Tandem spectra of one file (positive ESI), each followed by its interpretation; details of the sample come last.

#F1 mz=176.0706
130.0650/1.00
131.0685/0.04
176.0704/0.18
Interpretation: [M+H]+ of C10H9NO2, probably Indole-3-acetic acid, O=C(O)Cc1c[nH]c2ccccc12. Likely class: Indoles and derivatives. (p = 0.77). It comes off at 193 s.
Ranked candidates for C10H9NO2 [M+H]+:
  Indole-3-acetic acid, O=C(O)Cc1c[nH]c2ccccc12: 0.77
  other: 0.23
Peaks:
  130.0650 = C9H8N+ indolylmethyl (quinolinium)
  176.0704 = C10H10NO2+ (precursor)

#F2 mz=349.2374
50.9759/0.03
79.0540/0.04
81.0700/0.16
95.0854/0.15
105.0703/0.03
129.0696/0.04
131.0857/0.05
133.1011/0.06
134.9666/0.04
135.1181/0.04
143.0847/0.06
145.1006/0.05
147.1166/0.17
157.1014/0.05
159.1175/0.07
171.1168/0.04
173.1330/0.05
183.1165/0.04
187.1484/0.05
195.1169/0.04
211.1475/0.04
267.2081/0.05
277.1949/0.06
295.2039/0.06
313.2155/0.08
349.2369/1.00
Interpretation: Tentatively Alfadolone, CC12CC(=O)C3C(CCC4CC(O)CCC43C)C1CCC2C(=O)CO or a related isomer (C21H32O4, [M+H]+). A better scan would help confirm this. (p = 0.53). It comes off at 199 s.
Ranked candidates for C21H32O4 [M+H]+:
  Alfadolone, CC12CC(=O)C3C(CCC4CC(O)CCC43C)C1CCC2C(=O)CO: 0.40
  17alpha,21-Dihydroxypregnenolone, CC12CCC(O)CC1=CCC1C2CCC2(C)C1CCC2(O)C(=O)CO: 0.07
  COC(=O)C=C1CCC2C(CCC3(C)C(OC)CCC23)C1(C)CC=O: 0.04
  other: 0.49
Peaks:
  79.0540 = C6H7+
  81.0700 = C6H9+
  95.0854 = C7H11+
  105.0703 = C8H9+
  129.0696 = C10H9+
  131.0857 = C10H11+
  133.1011 = C10H13+
  143.0847 = C11H11+
  145.1006 = C11H13+
  147.1166 = C11H15+
  157.1014 = C12H13+
  159.1175 = C12H15+
  171.1168 = C13H15+
  173.1330 = C13H17+
  183.1165 = C14H15+
  187.1484 = C14H19+
  277.1949 = C21H25+ (H8O4 lost)
  313.2155 = C21H29O2+ (2 H2O lost)
  349.2369 = C21H33O4+ (precursor)

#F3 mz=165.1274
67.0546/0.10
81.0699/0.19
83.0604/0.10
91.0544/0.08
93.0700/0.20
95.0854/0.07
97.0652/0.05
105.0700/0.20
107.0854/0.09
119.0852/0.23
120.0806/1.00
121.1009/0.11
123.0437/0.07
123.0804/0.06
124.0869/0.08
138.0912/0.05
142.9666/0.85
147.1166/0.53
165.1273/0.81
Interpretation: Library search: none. No confident formula. Mass differences fit H2O to 147.1166, C2H6O to 119.0852. Small ions: 147.1166 C11H15+, 124.0869 C6H10N3+, 123.0804 C8H11O+, 121.1009 C9H13+, 120.0806 C8H10N+, 119.0852 C9H11+, 107.0854 C8H11+, 105.0700 C8H9+, 97.0652 C6H9O+, 95.0854 C7H11+, 93.0700 C7H9+, 91.0544 C7H7+, 81.0699 C6H9+, 67.0546 C5H7+. It comes off at 202 s.

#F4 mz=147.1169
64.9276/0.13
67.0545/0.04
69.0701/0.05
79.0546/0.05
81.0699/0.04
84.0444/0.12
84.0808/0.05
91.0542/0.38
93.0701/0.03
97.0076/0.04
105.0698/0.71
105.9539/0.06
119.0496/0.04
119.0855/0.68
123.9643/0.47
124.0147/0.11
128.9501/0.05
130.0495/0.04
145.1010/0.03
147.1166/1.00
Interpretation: Tentative composition C11H15+. (p = 0.89). It comes off at 202 s.
Peaks:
  67.0545 = C5H7+ (C6H8 lost)
  69.0701 = C5H9+ (C6H6 lost)
  79.0546 = C6H7+ (C5H8 lost)
  81.0699 = C6H9+ (C5H6 lost)
  91.0542 = C7H7+ (C4H8 lost)
  93.0701 = C7H9+ (C4H6 lost)
  105.0698 = C8H9+ (C3H6 lost)
  119.0855 = C9H11+ (C2H4 lost)
  147.1166 = C11H15+ (precursor)

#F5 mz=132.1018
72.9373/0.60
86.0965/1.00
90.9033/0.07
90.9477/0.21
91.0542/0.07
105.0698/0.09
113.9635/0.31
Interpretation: C6H14NO2+; most likely C6H13NO2 as [M+H]+. No structure assigned. It comes off at 203 s.

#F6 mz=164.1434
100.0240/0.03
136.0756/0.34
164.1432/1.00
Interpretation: Tentative composition C11H18N+. A better scan would help confirm this. It comes off at 207 s.

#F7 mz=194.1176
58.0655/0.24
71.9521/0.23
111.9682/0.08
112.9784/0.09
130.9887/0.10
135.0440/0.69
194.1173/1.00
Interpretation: C11H16NO2+; most likely C11H16NO2 as [M]+. No structure assigned. (p = 0.81). It comes off at 209 s.
Ranked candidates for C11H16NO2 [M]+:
  (4-carboxyphenyl)methyl-trimethylazanium, C[N+](C)(C)Cc1ccc(C(=O)O)cc1: 0.48
  (3-carboxyphenyl)methyl-trimethylazanium, C[N+](C)(C)Cc1cccc(C(=O)O)c1: 0.03
  other: 0.49
Peaks:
  58.0655 = C3H8N+
  135.0440 = C8H7O2+ (C3H9N lost)
  194.1173 = C11H16NO2+ (precursor)

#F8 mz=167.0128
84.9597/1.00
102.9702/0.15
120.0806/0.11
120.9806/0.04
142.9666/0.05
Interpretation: Reads as calcium adduct ion (CaC5H7N2O2+). (p = 0.86). It comes off at 212 s.

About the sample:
Species: Rattus norvegicus
Acquired on: Q Exactive
Setting: site NY
Method: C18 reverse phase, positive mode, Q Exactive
Material: cecum
Extract: 50% MeOH
Project: CMI - SEED - Cecum Metabolomics
